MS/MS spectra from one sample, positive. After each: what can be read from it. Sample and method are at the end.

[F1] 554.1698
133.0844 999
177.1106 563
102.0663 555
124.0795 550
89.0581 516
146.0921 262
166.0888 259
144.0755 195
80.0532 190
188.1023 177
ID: By mass alone: 144.0755 C5H10N3O2+, 89.0581 C4H9O2+. Observed at 320 s.

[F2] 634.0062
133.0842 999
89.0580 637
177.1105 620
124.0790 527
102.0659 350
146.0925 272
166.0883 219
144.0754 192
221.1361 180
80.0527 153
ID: By mass alone: 144.0754 C5H10N3O2+. Observed at 321 s.

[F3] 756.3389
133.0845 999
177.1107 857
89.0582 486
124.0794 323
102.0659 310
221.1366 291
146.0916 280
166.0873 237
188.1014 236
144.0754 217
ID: By mass alone: 144.0754 C5H10N3O2+, 89.0582 C4H9O2+. Observed at 321 s.

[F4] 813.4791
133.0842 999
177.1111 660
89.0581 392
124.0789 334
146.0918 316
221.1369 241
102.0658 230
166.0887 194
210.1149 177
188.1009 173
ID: By mass alone: 89.0581 C4H9O2+. Observed at 321 s.

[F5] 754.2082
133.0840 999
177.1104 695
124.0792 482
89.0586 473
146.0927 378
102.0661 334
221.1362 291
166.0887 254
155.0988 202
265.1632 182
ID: By mass alone: 89.0586 C4H9O2+. Observed at 322 s.

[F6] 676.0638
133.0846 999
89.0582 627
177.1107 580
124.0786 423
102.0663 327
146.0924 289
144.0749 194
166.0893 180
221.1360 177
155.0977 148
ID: By mass alone: 144.0749 C5H10N3O2+, 89.0582 C4H9O2+. Observed at 322 s.

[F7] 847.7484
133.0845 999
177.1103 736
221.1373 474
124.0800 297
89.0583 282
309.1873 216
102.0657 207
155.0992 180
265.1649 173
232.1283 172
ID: By mass alone: 89.0583 C4H9O2+. Observed at 322 s.

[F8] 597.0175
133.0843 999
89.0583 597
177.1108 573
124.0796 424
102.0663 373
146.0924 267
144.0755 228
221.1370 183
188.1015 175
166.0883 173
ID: By mass alone: 89.0583 C4H9O2+. Observed at 322 s.

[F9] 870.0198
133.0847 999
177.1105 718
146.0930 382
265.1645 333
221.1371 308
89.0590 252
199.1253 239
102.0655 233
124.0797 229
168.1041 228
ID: By mass alone: 89.0590 C4H9O2+. Observed at 323 s.

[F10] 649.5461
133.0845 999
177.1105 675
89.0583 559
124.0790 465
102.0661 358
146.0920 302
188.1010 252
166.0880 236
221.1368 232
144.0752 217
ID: By mass alone: 144.0752 C5H10N3O2+, 89.0583 C4H9O2+. Observed at 324 s.

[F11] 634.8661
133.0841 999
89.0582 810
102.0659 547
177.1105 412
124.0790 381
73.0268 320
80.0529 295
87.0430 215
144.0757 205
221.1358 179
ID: By mass alone: 89.0582 C4H9O2+, 87.0430 C4H7O2+. Observed at 325 s.

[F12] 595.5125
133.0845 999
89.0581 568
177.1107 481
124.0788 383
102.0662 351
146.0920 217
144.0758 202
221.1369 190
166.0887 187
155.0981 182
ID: By mass alone: 89.0581 C4H9O2+. Observed at 325 s.

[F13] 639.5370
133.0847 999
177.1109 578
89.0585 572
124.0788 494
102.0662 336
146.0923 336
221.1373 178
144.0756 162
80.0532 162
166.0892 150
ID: By mass alone: 89.0585 C4H9O2+. Observed at 326 s.

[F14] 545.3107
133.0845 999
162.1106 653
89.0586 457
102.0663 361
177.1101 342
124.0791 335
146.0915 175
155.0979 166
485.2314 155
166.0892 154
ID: By mass alone: 162.1106 C7H16NO3+, 89.0586 C4H9O2+. Observed at 326 s.

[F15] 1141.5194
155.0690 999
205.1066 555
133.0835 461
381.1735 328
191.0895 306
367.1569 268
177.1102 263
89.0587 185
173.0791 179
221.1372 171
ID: By mass alone: 155.0690 C8H11O3+, 89.0587 C4H9O2+. Observed at 327 s.

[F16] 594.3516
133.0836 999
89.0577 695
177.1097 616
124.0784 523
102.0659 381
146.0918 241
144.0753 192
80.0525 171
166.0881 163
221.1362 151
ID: By mass alone: 144.0753 C5H10N3O2+. Observed at 330 s.

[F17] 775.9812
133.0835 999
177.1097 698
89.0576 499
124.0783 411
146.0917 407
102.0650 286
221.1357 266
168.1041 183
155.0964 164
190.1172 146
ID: By mass alone: 102.0650 C3H8N3O+. Observed at 331 s.

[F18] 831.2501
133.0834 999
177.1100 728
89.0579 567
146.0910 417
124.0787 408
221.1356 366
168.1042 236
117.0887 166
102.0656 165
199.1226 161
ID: By mass alone: 146.0910 C5H12N3O2+. Observed at 331 s.

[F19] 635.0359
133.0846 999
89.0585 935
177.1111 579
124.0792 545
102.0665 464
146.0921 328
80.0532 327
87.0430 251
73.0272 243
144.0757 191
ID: By mass alone: 89.0585 C4H9O2+, 87.0430 C4H7O2+, 73.0272 C3H5O2+. Observed at 332 s.

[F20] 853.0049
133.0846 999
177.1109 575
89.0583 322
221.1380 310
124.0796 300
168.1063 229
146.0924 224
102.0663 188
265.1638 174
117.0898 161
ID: By mass alone: 117.0898 C6H13O2+, 89.0583 C4H9O2+. Observed at 332 s.

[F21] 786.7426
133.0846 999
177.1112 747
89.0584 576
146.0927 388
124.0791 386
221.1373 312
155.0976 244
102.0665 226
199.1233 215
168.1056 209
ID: By mass alone: 89.0584 C4H9O2+. Observed at 332 s.

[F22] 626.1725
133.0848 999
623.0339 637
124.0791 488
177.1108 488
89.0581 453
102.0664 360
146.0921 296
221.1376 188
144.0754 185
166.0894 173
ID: By mass alone: 144.0754 C5H10N3O2+, 89.0581 C4H9O2+. Observed at 333 s.

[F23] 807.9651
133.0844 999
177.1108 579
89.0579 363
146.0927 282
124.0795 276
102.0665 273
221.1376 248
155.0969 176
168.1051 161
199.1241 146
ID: No confident match or formula. Observed at 333 s.

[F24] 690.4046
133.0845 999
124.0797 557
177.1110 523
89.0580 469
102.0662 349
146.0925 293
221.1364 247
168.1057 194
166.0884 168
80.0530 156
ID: Unknown. Observed at 333 s.

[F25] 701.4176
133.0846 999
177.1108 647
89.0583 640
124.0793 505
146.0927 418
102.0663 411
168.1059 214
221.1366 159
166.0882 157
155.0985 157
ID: By mass alone: 89.0583 C4H9O2+. Observed at 334 s.

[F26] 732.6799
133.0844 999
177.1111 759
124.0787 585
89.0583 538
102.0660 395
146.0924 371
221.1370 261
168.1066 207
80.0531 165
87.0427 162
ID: By mass alone: 89.0583 C4H9O2+, 87.0427 C4H7O2+. Observed at 334 s.

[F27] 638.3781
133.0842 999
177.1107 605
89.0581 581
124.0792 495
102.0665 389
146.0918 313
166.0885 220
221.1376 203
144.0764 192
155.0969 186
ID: By mass alone: 89.0581 C4H9O2+. Observed at 335 s.

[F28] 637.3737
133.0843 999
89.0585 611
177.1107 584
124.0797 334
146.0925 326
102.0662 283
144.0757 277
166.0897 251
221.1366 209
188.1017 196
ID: By mass alone: 89.0585 C4H9O2+. Observed at 335 s.

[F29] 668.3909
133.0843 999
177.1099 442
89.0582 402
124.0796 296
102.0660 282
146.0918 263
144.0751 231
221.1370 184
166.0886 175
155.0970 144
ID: By mass alone: 144.0751 C5H10N3O2+, 89.0582 C4H9O2+. Observed at 336 s.

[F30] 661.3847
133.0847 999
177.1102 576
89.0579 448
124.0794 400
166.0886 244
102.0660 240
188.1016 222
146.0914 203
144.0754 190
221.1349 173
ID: By mass alone: 144.0754 C5H10N3O2+. Observed at 336 s.

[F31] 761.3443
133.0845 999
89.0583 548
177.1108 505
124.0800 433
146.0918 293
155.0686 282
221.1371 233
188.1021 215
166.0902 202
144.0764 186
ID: By mass alone: 155.0686 C8H11O3+, 89.0583 C4H9O2+. Observed at 337 s.

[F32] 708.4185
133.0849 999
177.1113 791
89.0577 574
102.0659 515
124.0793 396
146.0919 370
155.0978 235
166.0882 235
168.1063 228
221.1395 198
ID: Unassigned. Observed at 338 s.

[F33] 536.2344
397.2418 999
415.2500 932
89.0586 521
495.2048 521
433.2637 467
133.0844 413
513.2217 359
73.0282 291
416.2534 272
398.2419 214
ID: By mass alone: 89.0586 C4H9O2+, 73.0282 C3H5O2+. Observed at 342 s.

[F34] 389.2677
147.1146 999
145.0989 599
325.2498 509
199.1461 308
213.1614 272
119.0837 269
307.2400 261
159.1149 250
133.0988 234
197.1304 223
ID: Tentatively 3,12-Diketocholanic acid, CC(CCC(=O)O)C1CCC2C3CCC4CC(=O)CCC4(C)C3CC(=O)C12C (C24H36O4, [M+H]+). Likely class: Steroids and steroid derivatives. Confidence 0.69. Observed at 346 s.
Possible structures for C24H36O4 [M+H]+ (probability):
  3,12-Diketocholanic acid, CC(CCC(=O)O)C1CCC2C3CCC4CC(=O)CCC4(C)C3CC(=O)C12C (69%)
  7,12-Dioxo-5beta-cholan-24-oic acid, CC(CCC(=O)O)C1CCC2C3C(=O)CC4CCCCC4(C)C3CC(=O)C12C (3%)
  something else (28%)
Peak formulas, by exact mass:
  m/z 119.0837 C9H11+
  m/z 145.0989 C11H13+
  m/z 147.1146 C11H15+
  m/z 159.1149 C12H15+
  m/z 197.1304 C15H17+
  m/z 199.1461 C15H19+
  m/z 213.1614 C16H21+
  m/z 307.2400 C23H31+
  m/z 325.2498 C23H33O+

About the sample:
Source: Homo sapiens
MS platform: maXis
Preparation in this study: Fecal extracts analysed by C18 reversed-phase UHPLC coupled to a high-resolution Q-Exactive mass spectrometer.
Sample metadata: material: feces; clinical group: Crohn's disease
Project: IBD Severity Part 2 Human Samples
Tags: Human, IBD, Fecal, Serum
